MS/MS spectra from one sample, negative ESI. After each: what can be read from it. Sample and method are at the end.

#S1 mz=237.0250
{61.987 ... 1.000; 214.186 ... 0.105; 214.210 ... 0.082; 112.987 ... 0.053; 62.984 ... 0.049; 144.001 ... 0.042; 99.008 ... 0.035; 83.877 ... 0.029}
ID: Reads as inorganic or metal-containing ion. Confidence 0.80. It comes off at 4.5 min. CE 30.

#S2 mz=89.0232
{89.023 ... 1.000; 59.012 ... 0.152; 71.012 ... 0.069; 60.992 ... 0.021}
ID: Ion C3H5O3-, likely [M-H]- of C3H6O3; structure open. Confidence 0.78. It comes off at 4.5 min. CE 30.

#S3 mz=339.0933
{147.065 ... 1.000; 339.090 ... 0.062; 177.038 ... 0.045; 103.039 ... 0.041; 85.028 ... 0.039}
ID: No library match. Tentative formulas, best first: C12H19O11-, score 0.89. If right, neutral C12H20O11, [M-H]-. It comes off at 4.5 min. CE 30.

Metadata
Organism: Arabidopsis thaliana
Mass spectrometer: Thermo Q Exactive HF hybrid Orbitrap
Material: plant tissue
Method: HILIC amide, negative mode
Title: Arabidopsis Nit1 knockout metabolomics
